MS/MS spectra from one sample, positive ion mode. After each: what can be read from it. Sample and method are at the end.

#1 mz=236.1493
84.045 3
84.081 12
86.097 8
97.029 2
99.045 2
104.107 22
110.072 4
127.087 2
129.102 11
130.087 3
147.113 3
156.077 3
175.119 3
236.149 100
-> Mass differences fit C5H8O4 to 104.107. By mass alone: 130.087 C6H12NO2+, 127.087 C6H11N2O+, 110.072 C5H8N3+, 104.107 C5H14NO+, 86.097 C5H12N+, 84.081 C5H10N+. Commonly read as 110.072 (histidine immonium), 104.107 (choline), 86.097 (leucine or isoleucine immonium), though other structures fit. RT 38 s.

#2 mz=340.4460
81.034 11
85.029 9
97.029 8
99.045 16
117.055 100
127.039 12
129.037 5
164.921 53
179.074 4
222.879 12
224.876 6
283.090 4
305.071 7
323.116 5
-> By mass alone: 127.039 C6H7O3+, 117.055 C5H9O3+, 99.045 C5H7O2+, 97.029 C5H5O2+, 85.029 C4H5O2+, 81.034 C5H5O+. RT 37 s.

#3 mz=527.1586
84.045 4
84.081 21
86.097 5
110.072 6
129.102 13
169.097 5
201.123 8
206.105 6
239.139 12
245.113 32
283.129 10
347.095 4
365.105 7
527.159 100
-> Mass differences fit C6H10O5 to 365.105, C6H12O6 to 347.095. By mass alone: 169.097 C8H13N2O2+, 110.072 C5H8N3+, 86.097 C5H12N+, 84.081 C5H10N+, 84.045 C4H6NO+. Commonly read as 110.072 (histidine immonium), 86.097 (leucine or isoleucine immonium), 84.081 (lysine or pipecolate immonium), though other structures fit. Tentative formulas, best first: C25H27N4O7S+, score 0.16; C33H23N2O5+, score 0.09. RT 38 s.

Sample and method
Species named by the depositors: Lingulodinium
Instrument: Q Exactive
Run details: material: seawater dissolved organic matter (PPL extracted); setting: coastal pier, red tide bloom; method: positive mode
Dataset: Environmental Metabolomics from Red Tide, Spring 2020 at Scripps Pier (San Diego, Southern California), TOM + SSA
